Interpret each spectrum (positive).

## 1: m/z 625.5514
70.0646 = 199 "C4H8N+"
115.0859 = 1000 "C5H11N2O+"
130.0857 = 167 "C6H12NO2+"
147.1122 = 63 "C6H15N2O2+"
173.0913 = 119 "C7H13N2O3+"
237.2204 = 82 "C16H29O+"
333.2886 = 103 "C21H37N2O+"
351.2991 = 353 "C21H39N2O2+"
365.3148 = 352 "C22H41N2O2+"
366.2978 = 435 "C22H40NO3+"
369.3091 = 122 "C21H41N2O3+"
371.3250 = 150 "C21H43N2O3+"
383.3253 = 518 "C22H43N2O3+"
401.3358 = 166 "C22H45N2O4+"
ID: C37H73N2O5+; most likely C37H72N2O5 as [M+H]+. No structure assigned. RT 11.8 min.
Possible structures for C37H72N2O5 [M+H]+ (probability): Ornithine-containing lipid, CC(C)CCCCCCCCCCCC(=O)OC(CCCCCCCCCCCC(C)C)CC(=O)NC(CCCN)C(=O)O (14%) | CCCCCCCCCCCCCCCC(=O)OC(CCCCCCCC)CCCCCCC(=O)NC(CCCN)C(=O)O (4%) | something else (82%)

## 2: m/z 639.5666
70.0647 = 232 "C4H8N+"
115.0860 = 1000 "C5H11N2O+"
129.1017 = 108 "C6H13N2O+"
130.0857 = 350 "C6H12NO2+"
147.1119 = 112 "C6H15N2O2+"
173.0915 = 165 "C7H13N2O3+"
347.3054 = 184
365.3149 = 460 "C22H41N2O2+"
371.3256 = 184 "C21H43N2O3+"
379.3310 = 304
380.3145 = 642 "C23H42NO3+"
383.3259 = 200 "C22H43N2O3+"
397.3411 = 731 "C23H45N2O3+"
415.3511 = 273 "C23H47N2O4+"
ID: [M+H]+ of C38H74N2O5; a weak lead is 5-amino-2-(7-icosanoyloxytridecanoylamino)pentanoic acid, CCCCCCCCCCCCCCCCCCCC(=O)OC(CCCCCC)CCCCCC(=O)NC(CCCN)C(=O)O or something close to it. Likely class: Carboxylic acids and derivatives. RT 12.0 min.

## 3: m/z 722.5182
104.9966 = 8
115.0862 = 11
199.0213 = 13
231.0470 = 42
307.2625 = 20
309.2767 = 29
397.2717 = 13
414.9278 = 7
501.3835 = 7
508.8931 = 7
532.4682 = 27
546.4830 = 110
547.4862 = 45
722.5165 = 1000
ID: Neutral losses: C6H8O6 to 546.4830. By mass alone: 115.0862 C5H11N2O+. No confident formula. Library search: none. RT 11.5 min.

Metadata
Source given for the study: environmental samples
Acquired on: LTQ Orbitrap Elite
Study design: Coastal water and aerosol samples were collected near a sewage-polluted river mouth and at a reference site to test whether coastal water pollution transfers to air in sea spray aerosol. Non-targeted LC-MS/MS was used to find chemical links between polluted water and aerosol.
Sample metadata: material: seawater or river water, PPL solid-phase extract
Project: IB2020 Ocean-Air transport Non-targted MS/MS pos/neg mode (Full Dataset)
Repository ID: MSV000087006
